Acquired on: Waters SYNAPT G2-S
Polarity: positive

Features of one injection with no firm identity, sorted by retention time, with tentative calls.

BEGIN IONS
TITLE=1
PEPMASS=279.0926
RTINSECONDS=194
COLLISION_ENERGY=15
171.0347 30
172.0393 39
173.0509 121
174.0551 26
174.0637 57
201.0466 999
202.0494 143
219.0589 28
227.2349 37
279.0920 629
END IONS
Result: [M+H]+ of C18H15OP; best candidate, uncertain: Triphenylphosphine oxide, O=P(c1ccccc1)(c1ccccc1)c1ccccc1. Likely class: Benzene and substituted derivatives. This scan alone may not settle the call. Estimated probability 0.70.
Chance of each structure for C18H15OP [M+H]+: Triphenylphosphine oxide, O=P(c1ccccc1)(c1ccccc1)c1ccccc1 0.70 | not listed 0.30
Annotated peaks: 279.0920 = C18H16OP+ precursor | 201.0466 = C12H10OP+ loss of C6H6

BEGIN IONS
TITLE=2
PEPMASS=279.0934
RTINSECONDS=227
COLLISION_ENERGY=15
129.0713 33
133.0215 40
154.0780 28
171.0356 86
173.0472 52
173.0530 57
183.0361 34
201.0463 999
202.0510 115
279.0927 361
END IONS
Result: [M+H]+ of C18H15OP; best candidate, uncertain: Triphenylphosphine oxide, O=P(c1ccccc1)(c1ccccc1)c1ccccc1. Likely class: Benzene and substituted derivatives. This scan alone may not settle the call. Estimated probability 0.54.
Chance of each structure for C18H15OP [M+H]+: Triphenylphosphine oxide, O=P(c1ccccc1)(c1ccccc1)c1ccccc1 0.54 | not listed 0.46
Annotated peaks: 279.0927 = C18H16OP+ precursor | 201.0463 = C12H10OP+ loss of C6H6

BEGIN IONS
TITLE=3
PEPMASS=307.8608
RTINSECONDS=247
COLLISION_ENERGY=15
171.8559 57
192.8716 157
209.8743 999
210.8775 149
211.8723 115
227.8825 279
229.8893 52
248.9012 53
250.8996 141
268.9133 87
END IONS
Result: Reads as inorganic or metal-containing ion. Estimated probability 0.80.

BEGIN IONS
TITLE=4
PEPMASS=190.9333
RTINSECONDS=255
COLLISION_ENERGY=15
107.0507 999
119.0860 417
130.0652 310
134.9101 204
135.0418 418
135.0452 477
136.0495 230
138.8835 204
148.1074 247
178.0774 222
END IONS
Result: Not annotated.

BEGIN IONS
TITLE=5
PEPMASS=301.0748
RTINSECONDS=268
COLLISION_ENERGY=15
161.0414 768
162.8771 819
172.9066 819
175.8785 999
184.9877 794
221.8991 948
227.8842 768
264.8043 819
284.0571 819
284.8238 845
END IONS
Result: Composition C18H15NaOP+; not identified further. This ion alone may not settle the call. Much of the strong signal is not assigned to this ion.

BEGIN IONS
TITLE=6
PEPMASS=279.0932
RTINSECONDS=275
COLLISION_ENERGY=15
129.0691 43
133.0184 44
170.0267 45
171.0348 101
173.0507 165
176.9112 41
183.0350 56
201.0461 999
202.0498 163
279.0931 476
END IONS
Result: [M+H]+ of C18H15OP; best candidate, uncertain: Triphenylphosphine oxide, O=P(c1ccccc1)(c1ccccc1)c1ccccc1. Estimated probability 0.70.
Chance of each structure for C18H15OP [M+H]+: Triphenylphosphine oxide, O=P(c1ccccc1)(c1ccccc1)c1ccccc1 0.70 | not listed 0.30
Annotated peaks: 279.0931 = C18H16OP+ precursor | 201.0461 = C12H10OP+ loss of C6H6

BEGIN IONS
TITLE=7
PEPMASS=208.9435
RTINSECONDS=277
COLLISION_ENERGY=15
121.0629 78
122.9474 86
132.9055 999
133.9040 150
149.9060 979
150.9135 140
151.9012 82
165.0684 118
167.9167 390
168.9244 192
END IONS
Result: Reads as inorganic or metal-containing ion. Estimated probability 0.80.

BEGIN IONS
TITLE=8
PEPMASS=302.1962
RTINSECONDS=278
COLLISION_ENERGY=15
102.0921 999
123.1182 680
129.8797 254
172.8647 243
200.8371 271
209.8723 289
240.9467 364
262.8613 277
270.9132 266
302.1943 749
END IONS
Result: Best ion formula, uncertain: C15H28NO5+. Much of the strong signal is not assigned to this ion.

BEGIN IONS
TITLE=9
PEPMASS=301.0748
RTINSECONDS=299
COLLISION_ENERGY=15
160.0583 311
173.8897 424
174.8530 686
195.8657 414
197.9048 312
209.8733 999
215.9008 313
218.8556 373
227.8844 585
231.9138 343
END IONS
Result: Composition C18H15NaOP+; not identified further. This ion alone may not settle the call. Much of the strong signal is not assigned to this ion.

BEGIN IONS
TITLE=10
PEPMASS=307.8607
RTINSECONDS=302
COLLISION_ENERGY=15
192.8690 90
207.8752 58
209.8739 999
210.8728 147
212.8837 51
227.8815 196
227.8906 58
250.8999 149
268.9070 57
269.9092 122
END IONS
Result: Reads as inorganic or metal-containing ion. Estimated probability 0.80.

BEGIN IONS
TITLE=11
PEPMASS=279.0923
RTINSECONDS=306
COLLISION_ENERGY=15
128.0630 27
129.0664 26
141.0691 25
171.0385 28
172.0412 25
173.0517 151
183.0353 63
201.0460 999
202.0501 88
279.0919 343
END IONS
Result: [M+H]+ of C18H15OP; best candidate, uncertain: Triphenylphosphine oxide, O=P(c1ccccc1)(c1ccccc1)c1ccccc1. Likely class: Benzene and substituted derivatives. This scan alone may not settle the call. Estimated probability 0.70.
Chance of each structure for C18H15OP [M+H]+: Triphenylphosphine oxide, O=P(c1ccccc1)(c1ccccc1)c1ccccc1 0.70 | not listed 0.30
Annotated peaks: 279.0919 = C18H16OP+ precursor | 201.0460 = C12H10OP+ loss of C6H6

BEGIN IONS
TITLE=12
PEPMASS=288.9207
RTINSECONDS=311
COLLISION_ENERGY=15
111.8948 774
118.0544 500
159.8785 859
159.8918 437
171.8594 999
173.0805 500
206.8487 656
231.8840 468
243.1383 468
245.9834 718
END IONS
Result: Neutral losses: C5H7NO3 to 159.8785.

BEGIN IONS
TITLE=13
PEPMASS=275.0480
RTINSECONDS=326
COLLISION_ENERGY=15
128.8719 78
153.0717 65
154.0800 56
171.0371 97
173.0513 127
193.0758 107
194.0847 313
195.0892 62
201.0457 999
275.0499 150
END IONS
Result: Best ion formula, uncertain: C13H11N2O3S+. This scan alone may not settle the call.

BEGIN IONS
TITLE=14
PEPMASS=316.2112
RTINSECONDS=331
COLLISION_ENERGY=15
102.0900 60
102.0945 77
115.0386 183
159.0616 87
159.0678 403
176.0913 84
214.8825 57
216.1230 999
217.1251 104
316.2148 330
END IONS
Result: [M+H]+ of C16H29NO5; best candidate, uncertain: COC(=O)CCC(=O)OCCN1C(C)(C)CC(O)CC1(C)C. This scan alone may not settle the call. Estimated probability 0.57.
Chance of each structure for C16H29NO5 [M+H]+: COC(=O)CCC(=O)OCCN1C(C)(C)CC(O)CC1(C)C 0.57 | not listed 0.43
Annotated peaks: 316.2148 = C16H30NO5+ precursor | 216.1230 = C10H18NO4+ | 176.0913 = C7H14NO4+ | 159.0678 = C10H9NO+• | 115.0386 = C5H7O3+

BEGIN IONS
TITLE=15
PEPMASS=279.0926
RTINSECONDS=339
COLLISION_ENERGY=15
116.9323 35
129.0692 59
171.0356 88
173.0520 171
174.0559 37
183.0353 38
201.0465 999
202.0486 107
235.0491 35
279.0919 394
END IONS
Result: [M+H]+ of C18H15OP; best candidate, uncertain: Triphenylphosphine oxide, O=P(c1ccccc1)(c1ccccc1)c1ccccc1. Likely class: Benzene and substituted derivatives. Estimated probability 0.69.
Chance of each structure for C18H15OP [M+H]+: Triphenylphosphine oxide, O=P(c1ccccc1)(c1ccccc1)c1ccccc1 0.69 | not listed 0.31
Annotated peaks: 279.0919 = C18H16OP+ precursor | 201.0465 = C12H10OP+ loss of C6H6

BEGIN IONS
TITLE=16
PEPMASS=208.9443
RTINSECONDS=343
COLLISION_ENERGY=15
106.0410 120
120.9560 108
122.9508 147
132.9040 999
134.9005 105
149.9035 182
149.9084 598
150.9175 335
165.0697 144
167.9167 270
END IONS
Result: Reads as inorganic or metal-containing ion. This scan alone may not settle the call. Estimated probability 0.78.

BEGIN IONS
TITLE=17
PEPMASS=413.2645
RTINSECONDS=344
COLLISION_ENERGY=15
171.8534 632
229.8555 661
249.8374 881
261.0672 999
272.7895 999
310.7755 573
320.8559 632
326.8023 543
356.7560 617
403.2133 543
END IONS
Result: Best ion formula, uncertain: C24H38NaO4+. This ion alone may not settle the call. Much of the strong signal is not assigned to this ion.

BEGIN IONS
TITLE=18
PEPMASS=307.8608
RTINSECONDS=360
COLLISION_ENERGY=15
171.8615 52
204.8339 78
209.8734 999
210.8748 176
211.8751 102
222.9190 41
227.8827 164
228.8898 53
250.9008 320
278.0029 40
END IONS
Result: Reads as inorganic or metal-containing ion. Estimated probability 0.80.

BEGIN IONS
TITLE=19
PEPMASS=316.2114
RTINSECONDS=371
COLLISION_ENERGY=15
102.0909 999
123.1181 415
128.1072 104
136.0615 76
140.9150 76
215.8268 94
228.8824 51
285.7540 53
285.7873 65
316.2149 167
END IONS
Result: Ion C16H30NO5+, likely [M+H]+ of C16H29NO5; structure open. This scan alone may not settle the call. Estimated probability 0.85.
Chance of each structure for C16H29NO5 [M+H]+: COC(=O)CCC(=O)OCCN1C(C)(C)CC(O)CC1(C)C 0.09 | CC1(C)CC(OC(=O)CCCC(=O)O)CC(C)(C)N1CCO (in silico) 0.03 | not listed 0.88
Annotated peaks: 316.2149 = C16H30NO5+ precursor | 136.0615 = C4H10NO4+ | 128.1072 = C7H14NO+ | 102.0909 = C5H12NO+

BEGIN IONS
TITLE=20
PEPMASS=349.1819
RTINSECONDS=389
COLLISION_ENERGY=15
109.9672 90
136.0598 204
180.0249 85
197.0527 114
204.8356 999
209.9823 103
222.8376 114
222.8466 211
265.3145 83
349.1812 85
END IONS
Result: Best ion formula, uncertain: C14H30NaO8+. This ion alone may not settle the call. Much of the strong signal is not assigned to this ion.

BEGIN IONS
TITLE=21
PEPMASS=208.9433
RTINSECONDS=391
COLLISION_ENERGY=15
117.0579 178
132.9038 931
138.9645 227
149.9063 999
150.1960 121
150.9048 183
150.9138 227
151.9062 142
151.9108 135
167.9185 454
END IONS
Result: Reads as inorganic or metal-containing ion. This scan alone may not settle the call. Estimated probability 0.78.

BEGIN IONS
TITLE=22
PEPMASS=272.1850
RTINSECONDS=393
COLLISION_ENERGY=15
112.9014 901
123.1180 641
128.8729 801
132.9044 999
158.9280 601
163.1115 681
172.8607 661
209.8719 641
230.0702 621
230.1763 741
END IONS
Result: Best ion formula, uncertain: C14H26NO4+. Much of the strong signal is not assigned to this ion.

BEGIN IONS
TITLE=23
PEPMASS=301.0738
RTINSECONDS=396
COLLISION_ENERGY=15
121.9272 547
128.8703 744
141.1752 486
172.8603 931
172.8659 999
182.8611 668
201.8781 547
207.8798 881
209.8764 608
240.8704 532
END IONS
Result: Composition C18H15NaOP+; not identified further. This ion alone may not settle the call. Much of the strong signal is not assigned to this ion.

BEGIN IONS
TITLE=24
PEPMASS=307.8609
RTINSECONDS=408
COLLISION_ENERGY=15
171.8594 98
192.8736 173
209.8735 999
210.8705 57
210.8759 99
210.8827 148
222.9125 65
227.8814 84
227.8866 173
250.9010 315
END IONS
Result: Reads as inorganic or metal-containing ion. Estimated probability 0.80.

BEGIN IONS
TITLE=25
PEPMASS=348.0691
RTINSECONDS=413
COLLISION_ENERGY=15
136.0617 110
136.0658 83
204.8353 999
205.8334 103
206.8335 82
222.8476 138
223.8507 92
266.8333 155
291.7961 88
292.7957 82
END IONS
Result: Composition C10H15N5O7P+; not identified further. This scan alone may not settle the call. Much of the strong signal is not assigned to this ion. The spectrum may be mixed.

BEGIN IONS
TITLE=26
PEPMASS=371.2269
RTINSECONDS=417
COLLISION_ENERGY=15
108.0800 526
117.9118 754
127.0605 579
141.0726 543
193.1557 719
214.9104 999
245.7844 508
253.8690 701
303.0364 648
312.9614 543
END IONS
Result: Best ion formula, uncertain: C16H35O9+. This ion alone may not settle the call. Much of the strong signal is not assigned to this ion.

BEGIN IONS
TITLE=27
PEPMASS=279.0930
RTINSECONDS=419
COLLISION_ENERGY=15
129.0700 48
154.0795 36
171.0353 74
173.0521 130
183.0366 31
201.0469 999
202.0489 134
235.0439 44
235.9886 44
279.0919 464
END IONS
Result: [M+H]+ of C18H15OP; best candidate, uncertain: Triphenylphosphine oxide, O=P(c1ccccc1)(c1ccccc1)c1ccccc1. Likely class: Benzene and substituted derivatives. This scan alone may not settle the call. Estimated probability 0.54.
Chance of each structure for C18H15OP [M+H]+: Triphenylphosphine oxide, O=P(c1ccccc1)(c1ccccc1)c1ccccc1 0.54 | not listed 0.46
Annotated peaks: 279.0919 = C18H16OP+ precursor | 201.0469 = C12H10OP+ loss of C6H6

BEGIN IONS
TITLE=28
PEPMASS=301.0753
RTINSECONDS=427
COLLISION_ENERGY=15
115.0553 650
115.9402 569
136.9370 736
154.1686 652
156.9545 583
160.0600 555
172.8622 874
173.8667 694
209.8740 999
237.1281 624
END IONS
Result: Best ion formula, uncertain: C18H15NaOP+. This ion alone may not settle the call. Much of the strong signal is not assigned to this ion.

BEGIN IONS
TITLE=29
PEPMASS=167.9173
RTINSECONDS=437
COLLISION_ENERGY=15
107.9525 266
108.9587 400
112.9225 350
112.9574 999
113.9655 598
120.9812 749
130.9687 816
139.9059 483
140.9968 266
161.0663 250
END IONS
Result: Reads as inorganic or metal-containing ion. This scan alone may not settle the call. Estimated probability 0.78.

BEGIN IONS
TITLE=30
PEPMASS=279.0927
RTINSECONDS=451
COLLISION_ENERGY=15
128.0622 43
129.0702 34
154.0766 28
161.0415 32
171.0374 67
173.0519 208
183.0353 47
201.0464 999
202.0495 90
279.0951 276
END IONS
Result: [M+H]+ of C18H15OP, probably Triphenylphosphine oxide, O=P(c1ccccc1)(c1ccccc1)c1ccccc1. Likely class: Benzene and substituted derivatives. Estimated probability 0.71.
Chance of each structure for C18H15OP [M+H]+: Triphenylphosphine oxide, O=P(c1ccccc1)(c1ccccc1)c1ccccc1 0.71 | not listed 0.29
Annotated peaks: 279.0951 = C18H16OP+ precursor | 201.0464 = C12H10OP+ loss of C6H6
